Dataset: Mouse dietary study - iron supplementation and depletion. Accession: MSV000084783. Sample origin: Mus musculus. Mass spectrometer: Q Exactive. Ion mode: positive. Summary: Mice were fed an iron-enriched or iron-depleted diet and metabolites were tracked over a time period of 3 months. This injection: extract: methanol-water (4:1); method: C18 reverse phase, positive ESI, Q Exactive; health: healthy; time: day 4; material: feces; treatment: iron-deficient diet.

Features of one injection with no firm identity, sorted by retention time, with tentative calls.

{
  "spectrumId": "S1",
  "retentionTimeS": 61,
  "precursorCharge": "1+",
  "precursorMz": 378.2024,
  "ions": [[361.1770, 4, "C19H25N2O5+ loss of NH3"], [279.1347, 45, "C14H19N2O4+ loss of C5H9NO"], [263.1393, 100, "C14H19N2O3+"], [262.1076, 5, "C14H16NO4+"], [246.1127, 31, "C14H16NO3+"], [235.1448, 4, "C13H19N2O2+"], [218.1186, 9, "C13H16NO2+"], [217.1344, 11, "C13H17N2O+"], [215.1391, 4, "C10H19N2O3+"], [147.0446, 13, "C9H7O2+"], [136.0759, 96, "C8H10NO+"], [120.0811, 36, "C8H10N+"], [119.0497, 4, "C8H7O+"], [116.0710, 97, "C5H10NO2+"], [100.0762, 10, "C5H10NO+"], [91.0550, 6, "C7H7+"], [86.0971, 8, "C5H12N+"], [84.0815, 7, "C5H10N+"]]
}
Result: Tentatively Val-Tyr-Pro, CC(C)C(N)C(=O)NC(Cc1ccc(O)cc1)C(=O)N1CCCC1C(=O)O or a related isomer (C19H27N3O5, [M+H]+). Likely class: Carboxylic acids and derivatives. Confidence 0.52.
Chance of each structure for C19H27N3O5 [M+H]+: Val-Tyr-Pro, CC(C)C(N)C(=O)NC(Cc1ccc(O)cc1)C(=O)N1CCCC1C(=O)O: 13%; NCCCCC(=O)NC(Cc1ccc(O)cc1)C(=O)N1CCCC1C(=O)O (in silico): 11%; Tyr-Val-Pro, CC(C)C(NC(=O)C(N)Cc1ccc(O)cc1)C(=O)N1CCCC1C(=O)O: 7%; none of these: 69%

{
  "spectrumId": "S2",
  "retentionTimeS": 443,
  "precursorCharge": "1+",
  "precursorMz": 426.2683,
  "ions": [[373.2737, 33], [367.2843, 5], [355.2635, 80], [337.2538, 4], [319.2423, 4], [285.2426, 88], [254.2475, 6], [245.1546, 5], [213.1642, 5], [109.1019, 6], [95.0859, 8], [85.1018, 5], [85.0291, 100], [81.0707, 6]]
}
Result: Small ions: 109.1019 C8H13+, 95.0859 C7H11+, 85.0291 C4H5O2+, 81.0707 C6H9+.

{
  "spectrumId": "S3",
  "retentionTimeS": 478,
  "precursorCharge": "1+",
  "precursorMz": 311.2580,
  "ions": [[311.2585, 15, "precursor"], [307.0852, 9], [279.2321, 100, "C18H31O2+ loss of CH4O"], [261.2213, 42, "C18H29O+ loss of CH6O2"], [243.2112, 22, "C18H27+ loss of CH8O3"], [165.1274, 24, "C11H17O+"], [163.1484, 12, "C12H19+"], [147.1169, 65, "C11H15+"], [139.1117, 10, "C9H15O+"], [135.1169, 11, "C10H15+"], [131.0859, 10, "C10H11+"], [121.1014, 16, "C9H13+"], [109.1015, 12, "C8H13+"], [105.0701, 10, "C8H9+"], [99.0810, 63, "C6H11O+"], [95.0861, 35, "C7H11+"], [93.0704, 13, "C7H9+"], [81.0706, 42, "C6H9+"]]
}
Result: Tentatively the lipid FA 18:2;O methyl ester (C19H34O3, [M+H]+). Confidence 0.53.

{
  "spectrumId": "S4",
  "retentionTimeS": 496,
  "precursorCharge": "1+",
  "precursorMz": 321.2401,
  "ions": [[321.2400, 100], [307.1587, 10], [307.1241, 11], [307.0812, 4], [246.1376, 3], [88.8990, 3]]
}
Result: Ion formula C18H34NaO3+; adduct and structure open. This ion alone may not settle the call.

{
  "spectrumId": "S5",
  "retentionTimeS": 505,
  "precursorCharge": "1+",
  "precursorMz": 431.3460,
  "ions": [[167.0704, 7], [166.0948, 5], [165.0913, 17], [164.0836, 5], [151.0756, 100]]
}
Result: Formula candidates: C23H47N2O5+ 0.32.

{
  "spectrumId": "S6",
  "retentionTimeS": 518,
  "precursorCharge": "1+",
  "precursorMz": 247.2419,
  "ions": [[247.2421, 70, "precursor"], [177.1642, 7, "C13H21+ loss of C5H10"], [163.1492, 13, "C12H19+ loss of C6H12"], [149.1329, 16, "C11H17+ loss of C7H14"], [135.1174, 28, "C10H15+"], [124.0873, 100], [121.1018, 32, "C9H13+"], [119.1183, 5], [109.1020, 9, "C8H13+"], [107.0865, 19, "C8H11+"], [95.0864, 21, "C7H11+"], [93.0707, 13, "C7H9+"], [81.0708, 16, "C6H9+"], [79.0551, 6, "C6H7+"]]
}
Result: Ion formula C18H31+; adduct and structure open. Confidence 1.00.
Chance of each structure: octadeca-7,9,12-trien-6-ol, CCCCCC=CCC=CC=CC(O)CCCCC as [M+H-H2O]+: 16%; octadeca-9,12,15-trien-8-ol, CCC=CCC=CCC=CC(O)CCCCCCC as [M+H-H2O]+: 8%; octadeca-3,6,9,12-tetraene, CCC=CCC=CCC=CCC=CCCCCC as [M+H]+: 6%; none of these: 70%
